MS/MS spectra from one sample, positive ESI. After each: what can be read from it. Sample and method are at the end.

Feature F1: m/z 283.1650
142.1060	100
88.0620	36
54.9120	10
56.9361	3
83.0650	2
Tentative composition C14H23N2O4+. A better scan would help confirm this. Some main peaks are unassigned, so the spectrum may be mixed. It comes off at 949 s.

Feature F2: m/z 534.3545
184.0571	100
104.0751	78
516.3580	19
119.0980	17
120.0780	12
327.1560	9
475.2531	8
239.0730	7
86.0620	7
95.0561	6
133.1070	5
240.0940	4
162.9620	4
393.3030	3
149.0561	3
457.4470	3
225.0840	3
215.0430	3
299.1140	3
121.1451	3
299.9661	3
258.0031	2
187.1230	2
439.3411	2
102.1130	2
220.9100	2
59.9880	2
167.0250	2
Formula candidates: C25H54NNaO7P+ 0.27; C27H53NO7P+ 0.17. It comes off at 949 s.

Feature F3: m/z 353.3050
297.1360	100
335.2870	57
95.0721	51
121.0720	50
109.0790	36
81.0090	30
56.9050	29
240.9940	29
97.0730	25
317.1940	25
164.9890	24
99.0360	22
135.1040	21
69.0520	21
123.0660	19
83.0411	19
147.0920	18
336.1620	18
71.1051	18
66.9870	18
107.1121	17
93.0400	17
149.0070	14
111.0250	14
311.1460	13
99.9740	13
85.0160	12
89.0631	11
Not annotated. It comes off at 951 s.

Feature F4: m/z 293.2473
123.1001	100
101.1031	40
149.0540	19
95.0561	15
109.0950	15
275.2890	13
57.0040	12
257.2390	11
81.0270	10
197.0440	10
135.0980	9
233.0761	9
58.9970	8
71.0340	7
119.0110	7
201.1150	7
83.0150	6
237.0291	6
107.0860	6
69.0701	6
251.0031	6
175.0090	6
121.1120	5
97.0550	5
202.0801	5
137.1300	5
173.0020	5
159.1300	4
Tentative composition C19H33O2+. Some main peaks are unassigned, so the spectrum may be mixed. It comes off at 951 s.

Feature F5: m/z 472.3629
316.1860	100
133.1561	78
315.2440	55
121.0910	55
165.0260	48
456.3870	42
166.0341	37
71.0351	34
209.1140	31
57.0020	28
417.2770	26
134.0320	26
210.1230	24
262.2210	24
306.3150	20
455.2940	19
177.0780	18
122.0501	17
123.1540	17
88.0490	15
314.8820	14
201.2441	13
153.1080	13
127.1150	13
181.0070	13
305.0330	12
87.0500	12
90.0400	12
Ion formula C26H50NO6+; adduct and structure open. A better scan would help confirm this. Some main peaks are unassigned, so the spectrum may be mixed. It comes off at 951 s.

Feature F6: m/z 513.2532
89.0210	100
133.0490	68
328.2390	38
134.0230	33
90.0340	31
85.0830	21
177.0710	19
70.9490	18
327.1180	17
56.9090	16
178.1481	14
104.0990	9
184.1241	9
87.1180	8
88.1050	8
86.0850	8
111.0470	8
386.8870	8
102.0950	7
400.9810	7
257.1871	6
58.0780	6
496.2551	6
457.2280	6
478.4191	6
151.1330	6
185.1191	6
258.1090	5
Unknown. It comes off at 955 s.

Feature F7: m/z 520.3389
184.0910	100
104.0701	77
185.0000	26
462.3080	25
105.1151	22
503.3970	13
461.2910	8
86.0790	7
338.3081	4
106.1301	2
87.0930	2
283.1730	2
Tentative composition C26H51NO7P+. A better scan would help confirm this. Some main peaks are unassigned, so the spectrum may be mixed. It comes off at 956 s.

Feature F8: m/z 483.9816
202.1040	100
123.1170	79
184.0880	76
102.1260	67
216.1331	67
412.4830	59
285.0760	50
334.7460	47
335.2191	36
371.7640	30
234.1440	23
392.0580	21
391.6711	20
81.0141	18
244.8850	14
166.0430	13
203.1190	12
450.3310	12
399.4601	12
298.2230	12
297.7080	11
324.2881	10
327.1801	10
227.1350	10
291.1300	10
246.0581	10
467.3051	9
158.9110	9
Unassigned. It comes off at 957 s.

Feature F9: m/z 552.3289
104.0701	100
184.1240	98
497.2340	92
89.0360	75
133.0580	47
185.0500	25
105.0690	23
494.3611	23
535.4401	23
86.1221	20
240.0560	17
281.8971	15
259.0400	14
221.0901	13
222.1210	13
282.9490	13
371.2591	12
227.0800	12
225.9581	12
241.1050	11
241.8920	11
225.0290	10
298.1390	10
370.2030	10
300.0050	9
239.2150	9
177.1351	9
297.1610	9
Unknown. It comes off at 961 s.

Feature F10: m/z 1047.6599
104.1070	100	C5H14NO+
459.2890	54
552.3220	51
492.3250	37	C35H42NO+
493.3451	30
460.2461	28
518.4451	23
184.0070	21
519.3980	17
86.1000	13
147.0150	13
551.3420	12
496.3800	11
347.3911	7
281.9940	7
478.3400	6
313.2361	3
314.0920	3
497.4330	3
300.0091	3
461.3381	2
496.8401	2
346.1940	2
Probably PC 17:0, C25H50NO8P, as [2M+H]+. This ion alone may not settle the call. It comes off at 961 s.

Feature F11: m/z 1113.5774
459.2120	100
86.0830	23
518.2560	22
585.2830	18
492.4550	14	C35H58N+
184.0630	12	C11H8N2O+•
314.2171	12	C14H28N5O3+
146.9470	11
559.2000	11
522.8680	11
617.3410	11
492.1280	10
518.6730	10
462.8500	9
589.6481	9
616.7211	9
1054.7471	8
1024.7070	8
623.1210	8
677.0781	8	C17H17N12O18+
313.0290	7	C11H9N2O9+
542.2600	7
941.3930	7	C37H57N12O17+ loss of C11H24O
512.4440	6
98.9960	6
574.5760	6
149.1320	6	C11H17+
529.2950	6
Tentative composition C48H81N12O18+. It comes off at 963 s.

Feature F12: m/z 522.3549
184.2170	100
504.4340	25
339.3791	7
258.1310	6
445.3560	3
Ion formula C26H53NO7P+; adduct and structure open. A better scan would help confirm this. It comes off at 963 s.

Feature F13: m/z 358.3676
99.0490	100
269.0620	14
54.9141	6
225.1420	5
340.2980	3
Tentative composition C22H48NO2+. Some main peaks are unassigned, so the spectrum may be mixed. It comes off at 968 s.

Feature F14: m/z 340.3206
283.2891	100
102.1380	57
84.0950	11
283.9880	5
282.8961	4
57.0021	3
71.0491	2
Ion formula C21H42NO2+; adduct and structure open. A better scan would help confirm this. It comes off at 970 s.

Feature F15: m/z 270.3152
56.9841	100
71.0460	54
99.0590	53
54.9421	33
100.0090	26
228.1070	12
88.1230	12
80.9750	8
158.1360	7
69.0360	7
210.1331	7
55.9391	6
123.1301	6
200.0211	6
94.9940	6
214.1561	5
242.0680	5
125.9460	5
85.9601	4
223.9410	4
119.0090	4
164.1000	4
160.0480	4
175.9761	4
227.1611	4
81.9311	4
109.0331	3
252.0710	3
Tentative composition C18H40N+. Some main peaks are unassigned, so the spectrum may be mixed. It comes off at 974 s.

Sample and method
Source: Homo sapiens
Acquired on: Orbitrap Eclipse
Preparation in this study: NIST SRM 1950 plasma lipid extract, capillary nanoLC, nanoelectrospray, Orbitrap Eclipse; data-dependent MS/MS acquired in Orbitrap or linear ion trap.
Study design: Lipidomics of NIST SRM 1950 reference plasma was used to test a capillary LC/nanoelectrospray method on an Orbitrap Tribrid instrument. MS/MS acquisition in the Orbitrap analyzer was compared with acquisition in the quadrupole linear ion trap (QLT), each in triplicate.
Method: MS/MS in quadrupole linear ion trap
Material: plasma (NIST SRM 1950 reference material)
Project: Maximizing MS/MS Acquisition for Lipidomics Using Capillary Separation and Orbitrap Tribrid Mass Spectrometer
Keywords: lipidomics, nanoLC, tribrid instrument
Accession: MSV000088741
